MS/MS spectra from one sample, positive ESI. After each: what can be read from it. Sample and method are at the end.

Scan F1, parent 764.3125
INTERMEDIATE (5 to 20%):
263.0914 [C14H15O5+]	355.1183 [C20H19O6+]	137.0595 [C8H9O2+]	179.0697 [C10H11O3+]	181.0496 [C9H9O4+]	167.0702 [C9H11O3+]	369.1326 [C21H21O6+]	205.0856 [C12H13O3+]	209.0805 [C11H13O4+]	327.1226 [C19H19O5+]	233.0818 [C13H13O4+]
DOMINANT (over 20%):
191.0702 [C11H11O3+]	387.1439 [C21H23O7+]	151.0390 [C8H7O3+]
Interpretation: Tentatively COc1cc(C2OC(c3cc(OC)c(OC(CO)C(O)c4ccc(OC5OC(CO)C(O)C(O)C5O)c(OC)c4)c(OC)c3)C3COCC23)ccc1O or a related isomer (C37H46O16, [M+NH4]+). Class: Lignan glycosides. (p = 0.52). RT 301 s.

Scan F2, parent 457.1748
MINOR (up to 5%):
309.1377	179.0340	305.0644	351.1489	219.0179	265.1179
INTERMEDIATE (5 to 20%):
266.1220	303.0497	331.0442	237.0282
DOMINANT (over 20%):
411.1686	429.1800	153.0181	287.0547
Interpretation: Mass differences fit CO to 429.1800, CH2O2 to 411.1686. Formula: undetermined. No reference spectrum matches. RT 289 s.

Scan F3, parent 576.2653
INTERMEDIATE (5 to 20%):
235.0596 [C12H11O5+]	397.1854 [C20H29O8+ loss of C6H13NO5]	207.1382 [C13H19O2+]	121.0649 [C8H9O+]	199.1481 [C15H19+]	229.1431 [C12H21O4+]
DOMINANT (over 20%):
235.1327 [C14H19O3+]	253.1431 [C14H21O4+]	127.0390 [C6H7O3+]	217.1220 [C14H17O2+]	145.0495 [C6H9O4+]	211.1329 [C12H19O3+]	193.1218 [C12H17O2+]	217.0494 [C12H9O4+]
Interpretation: Likely formula C26H38O13 ([M+NH4]+, ion C26H42NO13+). (p = 0.85). RT 285 s.

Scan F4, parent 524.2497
INTERMEDIATE (5 to 20%):
173.0959 [C12H13O+]	163.0753 [C10H11O2+]	177.1635 [C13H21+]	107.0495 [C7H7O+]	199.1121 [C14H15O+]	207.1020 [C12H15O3+]	159.0807 [C11H11O+]	309.1141	85.0289 [C4H5O2+]	151.0754 [C9H11O2+]	161.0969 [C11H13O+]
DOMINANT (over 20%):
309.1484	327.1588 [C20H23O4+ loss of C6H15NO6]	263.1431 [C19H19O+]
Interpretation: Likely formula C26H34O10 ([M+NH4]+, ion C26H38NO10+). (p = 0.96). RT 292 s.

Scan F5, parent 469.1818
INTERMEDIATE (5 to 20%):
349.1392 [C17H21N2O6+ loss of C4H8O4]	81.0340 [C5H5O+]	397.1391 [C21H21N2O6+ loss of H8O4]	389.1710 [C20H25N2O6+ loss of CH4O4]	109.0286 [C6H5O2+]	99.0442 [C5H7O2+]
DOMINANT (over 20%):
307.1285 [C15H19N2O5+ loss of C6H10O5]	325.1391 [C15H21N2O6+ loss of C6H8O4]	191.0814 [C10H11N2O2+]	415.1502 [C21H23N2O7+ loss of 3 H2O]	433.1602 [C21H25N2O8+ loss of 2 H2O]	451.1704 [C21H27N2O9+ loss of H2O]	331.1283 [C17H19N2O5+ loss of C4H10O5]	289.1179 [C15H17N2O4+ loss of C6H12O6]
Interpretation: Tentative composition C21H29N2O10+. (p = 0.85). RT 266 s.

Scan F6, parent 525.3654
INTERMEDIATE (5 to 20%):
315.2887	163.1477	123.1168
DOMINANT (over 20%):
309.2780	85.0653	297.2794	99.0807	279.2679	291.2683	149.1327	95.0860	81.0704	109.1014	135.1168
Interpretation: By mass alone: 163.1477 C12H19+, 149.1327 C11H17+, 135.1168 C10H15+, 123.1168 C9H15+, 109.1014 C8H13+, 99.0807 C6H11O+, 95.0860 C7H11+, 85.0653 C5H9O+, 81.0704 C6H9+. Ranked ion formulas (unconfirmed): C27H49N4O6+ (score 0.10, explains 100%). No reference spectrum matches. RT 299 s.

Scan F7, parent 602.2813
INTERMEDIATE (5 to 20%):
397.1853 [C20H29O8+]	127.0390 [C6H7O3+]	143.0705 [C7H11O3+]	207.1380 [C13H19O2+]	109.0286 [C6H5O2+]	271.1539 [C14H23O5+]	379.1738 [C20H27O7+]	121.0648 [C8H9O+]	189.1273 [C13H17O+]
DOMINANT (over 20%):
235.1327 [C14H19O3+]	253.1432 [C14H21O4+]	217.1222 [C14H17O2+]	211.1328 [C12H19O3+]	193.1219 [C12H17O2+]
Interpretation: Likely formula C28H40O13 ([M+NH4]+, ion C28H44NO13+). (p = 0.84). RT 300 s.

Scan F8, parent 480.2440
INTERMEDIATE (5 to 20%):
193.1222 [C12H17O2+]	271.1536 [C14H23O5+]	409.1853 [C21H29O8+ loss of H9NO3]	207.1378 [C13H19O2+]	229.1433 [C12H21O4+]	121.0649 [C8H9O+]	175.1117 [C12H15O+]	189.1273 [C13H17O+]
DOMINANT (over 20%):
253.1432 [C14H21O4+]	235.1326 [C14H19O3+]	217.1221 [C14H17O2+]	211.1327 [C12H19O3+]	427.1960 [C21H31O9+ loss of 2 H2O + NH3]	217.0707 [C9H13O6+]
Interpretation: Likely formula C21H34O11 ([M+NH4]+, ion C21H38NO11+). (p = 0.85). RT 272 s.

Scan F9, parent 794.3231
INTERMEDIATE (5 to 20%):
205.0862 [C12H13O3+]	235.0965 [C13H15O4+]	137.0600 [C8H9O2+]	209.0809 [C11H13O4+]	385.1285 [C21H21O7+]	193.0856 [C11H13O3+]	179.0708 [C10H11O3+]	131.0494 [C9H7O+]
DOMINANT (over 20%):
191.0701 [C11H11O3+]	163.0751 [C10H11O2+]	181.0496 [C9H9O4+]	167.0702 [C9H11O3+]	263.0912 [C14H15O5+]	417.1547 [C22H25O8+]
Interpretation: Tentatively COc1cc(C(O)C(CO)Oc2c(OC)cc(C3OC(c4cc(OC)c(O)c(OC)c4)C4COCC34)cc2OC)ccc1OC1OC(CO)C(O)C(O)C1O or a related isomer (C38H48O17, [M+NH4]+). (p = 0.51). RT 303 s.

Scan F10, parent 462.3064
INTERMEDIATE (5 to 20%):
201.1639 [C15H21+]	149.1321 [C11H17+]	147.1167 [C11H15+]	145.1010 [C11H13+]	127.1116 [C8H15O+]	123.1169 [C9H15+]	159.1161 [C12H15+]	71.0497 [C4H7O+]
DOMINANT (over 20%):
219.1743 [C15H23O+]	167.1429 [C11H19O+]	133.1012 [C10H13+]	143.1066 [C8H15O2+]	237.1848 [C15H25O2+]	125.0963 [C8H13O+]
Interpretation: Likely formula C23H40O8 ([M+NH4]+, ion C23H44NO8+). (p = 0.81). RT 302 s.

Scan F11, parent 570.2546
MINOR (up to 5%):
329.1385 [C19H21O5+]	85.0289
INTERMEDIATE (5 to 20%):
317.1381 [C18H21O5+]	147.0803 [C10H11O+]	167.0706 [C9H11O3+]	285.1112 [C17H17O4+]	207.1018 [C12H15O3+]	315.1223 [C18H19O5+]	331.1555 [C19H23O5+]
DOMINANT (over 20%):
361.1641 [C20H25O6+]	219.1014 [C13H15O3+]	189.0909 [C12H13O2+]	343.1538 [C20H23O5+]	181.0857 [C10H13O3+]
Interpretation: Tentatively COc1cc(C2Oc3c(OC)cc(CCCO)cc3C2COC2OC(CO)C(O)C(O)C2O)cc(OC)c1O or a related isomer (C27H36O12, [M+NH4]+). (p = 0.52). RT 266 s.

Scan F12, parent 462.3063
INTERMEDIATE (5 to 20%):
125.0963 [C8H13O+]	149.1327 [C11H17+]	201.1636 [C15H21+]	147.1167 [C11H15+]	71.0498 [C4H7O+]	81.0704 [C6H9+]	93.0703 [C7H9+]	127.1119 [C8H15O+]	109.1014 [C8H13+]
DOMINANT (over 20%):
167.1429 [C11H19O+]	219.1743 [C15H23O+]	133.1012 [C10H13+]	143.1065 [C8H15O2+]	237.1850 [C15H25O2+]
Interpretation: Likely formula C23H40O8 ([M+NH4]+, ion C23H44NO8+). (p = 0.81). RT 304 s.

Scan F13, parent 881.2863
INTERMEDIATE (5 to 20%):
263.0547 [C13H11O6+]	299.0539	253.1434 [C14H21O4+]	235.1332 [C14H19O3+]
DOMINANT (over 20%):
287.0547 [C15H11O6+]	139.0389 [C7H7O3+]	151.0389 [C8H7O3+]	155.0338 [C7H7O4+]	289.0704 [C15H13O6+]	305.0658 [C15H13O7+]	179.0338 [C9H7O4+]	127.0391 [C6H7O3+]	277.0714 [C14H13O6+]	425.0864
Interpretation: Tentative composition C42H50NaO19+. This ion alone may not settle the call. (p = 0.73). RT 268 s.

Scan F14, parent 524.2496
INTERMEDIATE (5 to 20%):
163.0754 [C10H11O2+]	173.0960 [C12H13O+]	177.1631 [C13H21+]	207.1010 [C12H15O3+]	199.1113 [C14H15O+]	123.0442 [C7H7O2+]	161.0962 [C11H13O+]	200.1192	107.0495 [C7H7O+]	149.0594 [C9H9O2+]	185.0959 [C13H13O+]
DOMINANT (over 20%):
309.1483	327.1583 [C20H23O4+ loss of C6H15NO6]	263.1428 [C19H19O+]
Interpretation: Likely formula C26H34O10 ([M+NH4]+, ion C26H38NO10+). (p = 0.96). RT 291 s.

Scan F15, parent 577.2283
MINOR (up to 5%):
211.1331 [C12H19O3+]	193.1225	121.0650	207.1380	127.0393
INTERMEDIATE (5 to 20%):
235.1328 [C14H19O3+]	253.1433 [C14H21O4+]	217.1223 [C14H17O2+]	163.0389 [C9H7O3+]	205.0495 [C11H9O4+]	151.0389 [C8H7O3+]
DOMINANT (over 20%):
139.0389 [C7H7O3+]	289.0705 [C15H13O6+]
Interpretation: Tentative composition C29H37O12+. This scan alone may not settle the call. (p = 0.77). RT 301 s.

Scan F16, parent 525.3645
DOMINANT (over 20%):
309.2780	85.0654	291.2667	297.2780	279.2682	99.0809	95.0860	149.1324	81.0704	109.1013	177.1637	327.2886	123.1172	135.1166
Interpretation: By mass alone: 149.1324 C11H17+, 135.1166 C10H15+, 123.1172 C9H15+, 109.1013 C8H13+, 99.0809 C6H11O+, 95.0860 C7H11+, 85.0654 C5H9O+, 81.0704 C6H9+. Ranked ion formulas (unconfirmed): C27H49N4O6+ (score 0.12, explains 97%). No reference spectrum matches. RT 300 s.

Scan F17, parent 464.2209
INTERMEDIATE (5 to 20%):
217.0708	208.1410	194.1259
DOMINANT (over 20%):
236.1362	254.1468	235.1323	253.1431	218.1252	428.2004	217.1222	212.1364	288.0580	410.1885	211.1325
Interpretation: Tentative composition C21H35O11+. The selected precursor is its M+1 isotope peak. RT 274 s.

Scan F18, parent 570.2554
MINOR (up to 5%):
315.1227	211.0963	177.0906	331.1546	163.0753	193.0857
INTERMEDIATE (5 to 20%):
189.0912 [C12H13O2+]	343.1538 [C20H23O5+]	181.0858 [C10H13O3+]	317.1382 [C18H21O5+]	167.0702 [C9H11O3+]	285.1120 [C17H17O4+]	207.1019 [C12H15O3+]
DOMINANT (over 20%):
361.1641 [C20H25O6+]
Interpretation: Tentatively COc1cc(C2Oc3c(OC)cc(CCCO)cc3C2COC2OC(CO)C(O)C(O)C2O)cc(OC)c1O or a related isomer (C27H36O12, [M+NH4]+). (p = 0.52). RT 277 s.

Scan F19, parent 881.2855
INTERMEDIATE (5 to 20%):
263.0547 [C13H11O6+]	275.0551 [C14H11O6+]
DOMINANT (over 20%):
287.0547 [C15H11O6+]	139.0390 [C7H7O3+]	305.0652 [C15H13O7+]	151.0388 [C8H7O3+]	289.0705 [C15H13O6+]	155.0339 [C7H7O4+]	179.0337 [C9H7O4+]	127.0390 [C6H7O3+]	277.0707 [C14H13O6+]	425.0880 [C22H17O9+]	253.1432 [C14H21O4+]	299.0536 [C14H12NaO6+]
Interpretation: Tentative composition C42H50NaO19+. This ion alone may not settle the call. (p = 0.67). RT 270 s.

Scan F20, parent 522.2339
MINOR (up to 5%):
177.0543 [C10H9O3+]	163.0615	343.1541 [C20H23O5+ loss of C6H13NO5]
INTERMEDIATE (5 to 20%):
175.1478 [C13H19+]	307.1317	193.1585 [C13H21O+]	267.1015 [C17H15O3+]	107.0494 [C7H7O+]	145.0495 [C6H9O4+]	131.0489 [C9H7O+]	133.0492 [C5H9O4+]	85.0289 [C4H5O2+]
DOMINANT (over 20%):
325.1431 [C20H21O4+ loss of C6H15NO6]	163.0752 [C10H11O2+]
Interpretation: Tentative composition C26H36NO10+. (p = 0.67). RT 289 s.

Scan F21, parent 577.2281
MINOR (up to 5%):
121.0649	211.1328	207.1376	193.1225	307.0802
INTERMEDIATE (5 to 20%):
235.1324 [C14H19O3+]	253.1431 [C14H21O4+]	217.1224 [C14H17O2+]	163.0388 [C9H7O3+]	205.0497 [C11H9O4+]	151.0388 [C8H7O3+]
DOMINANT (over 20%):
139.0389 [C7H7O3+]	289.0704 [C15H13O6+]
Interpretation: Tentative composition C29H37O12+. This scan alone may not settle the call. (p = 0.78). RT 303 s.

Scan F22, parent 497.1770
MINOR (up to 5%):
299.1030 [C16H15N2O4+ loss of C6H14O7]	287.1028	318.0967	202.1222	140.0706	274.1072	85.0288
INTERMEDIATE (5 to 20%):
246.1119 [C14H16NO3+]	218.1173 [C13H16NO2+]	289.1180 [C15H17N2O4+]	69.0706 [C5H9+]
DOMINANT (over 20%):
335.1233 [C16H19N2O6+ loss of C6H10O5]	150.0549 [C8H8NO2+]	317.1130 [C16H17N2O5+ loss of C6H12O6]
Interpretation: Likely formula C22H28N2O11 ([M+H]+, ion C22H29N2O11+). (p = 0.72). RT 287 s.

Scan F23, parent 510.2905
MINOR (up to 5%):
87.0447 [C4H7O2+]	481.1500	152.9952	93.0703
INTERMEDIATE (5 to 20%):
115.0389 [C5H7O3+]	133.0495 [C5H9O4+]	510.2928 [C23H44NO11+ precursor]	303.0495	97.0288 [C5H5O2+]	135.1169 [C10H15+]
DOMINANT (over 20%):
153.1273 [C10H17O+]
Interpretation: Tentative composition C23H44NO11+. (p = 0.61). RT 271 s.

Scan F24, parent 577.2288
MINOR (up to 5%):
211.1331	207.1373	189.1270	121.0649	271.1531
INTERMEDIATE (5 to 20%):
235.1328 [C14H19O3+]	217.1220 [C14H17O2+]	163.0391 [C9H7O3+]	253.1432 [C14H21O4+]	205.0498 [C11H9O4+]	151.0390 [C8H7O3+]
DOMINANT (over 20%):
139.0389 [C7H7O3+]	289.0704 [C15H13O6+]
Interpretation: Tentative composition C29H37O12+. This scan alone may not settle the call. (p = 0.85). RT 300 s.

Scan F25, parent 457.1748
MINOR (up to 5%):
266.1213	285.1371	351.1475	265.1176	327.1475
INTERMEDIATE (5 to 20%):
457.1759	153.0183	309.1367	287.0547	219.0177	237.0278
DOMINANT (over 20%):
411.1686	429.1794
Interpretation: Mass differences fit CO to 429.1794, CH2O2 to 411.1686. Formula: undetermined. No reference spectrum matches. RT 288 s.

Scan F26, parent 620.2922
INTERMEDIATE (5 to 20%):
397.1855 [C20H29O8+]	121.0647 [C8H9O+]	207.1376 [C13H19O2+]	127.0393 [C6H7O3+]	143.0703 [C7H11O3+]	271.1543 [C14H23O5+]	229.1435 [C12H21O4+]	145.0497 [C6H9O4+]	109.0287 [C6H5O2+]
DOMINANT (over 20%):
253.1433 [C14H21O4+]	235.1326 [C14H19O3+]	217.1222 [C14H17O2+]	211.1323 [C12H19O3+]	193.1223 [C12H17O2+]
Interpretation: Likely formula C28H42O14 ([M+NH4]+, ion C28H46NO14+). (p = 0.76). RT 293 s.

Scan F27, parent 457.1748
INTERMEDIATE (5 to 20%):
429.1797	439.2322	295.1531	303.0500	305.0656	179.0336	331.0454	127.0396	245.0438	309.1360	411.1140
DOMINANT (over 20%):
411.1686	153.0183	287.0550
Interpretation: Mass differences fit CO to 429.1797, CH2O2 to 411.1686. By mass alone: 127.0396 C6H7O3+. Formula: undetermined. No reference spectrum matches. RT 298 s.

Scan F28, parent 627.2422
MINOR (up to 5%):
53.9548	164.8295	78.0099
INTERMEDIATE (5 to 20%):
234.0864 [C11H15NaO4+•]	205.0472 [C9H10NaO4+]	219.0634 [C10H12NaO4+]	385.1263 [C19H22NaO7+]	317.1997	601.4708
DOMINANT (over 20%):
627.2407 [C31H40NaO12+ precursor]
Interpretation: Tentatively COc1cc(C(O)C(CO)Oc2ccc(C(O)C(CO)Oc3c(OC)cc(CCCO)cc3OC)cc2OC)ccc1O or a related isomer (C31H40O12, [M+Na]+). This scan alone may not settle the call. (p = 0.51). RT 295 s.
Possible structures for C31H40O12 [M+Na]+ (probability): COc1cc(C(O)C(CO)Oc2ccc(C(O)C(CO)Oc3c(OC)cc(CCCO)cc3OC)cc2OC)ccc1O: 0.33 | not listed: 0.67

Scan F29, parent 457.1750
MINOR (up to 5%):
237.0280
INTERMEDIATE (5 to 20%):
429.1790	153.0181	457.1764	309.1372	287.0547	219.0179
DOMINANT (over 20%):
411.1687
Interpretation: Mass differences fit CO to 429.1790, CH2O2 to 411.1687. Formula: undetermined. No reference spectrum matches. RT 297 s.

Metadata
Sample origin: Morella pensylvanica
Mass spectrometer: Orbitrap Fusion
Study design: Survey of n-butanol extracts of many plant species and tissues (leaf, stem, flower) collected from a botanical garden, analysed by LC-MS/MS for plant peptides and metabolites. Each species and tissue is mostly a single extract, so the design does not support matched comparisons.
Material: leaf
Setting: botanical garden, adult live plants
Title: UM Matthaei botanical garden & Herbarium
Keywords: Plant peptides
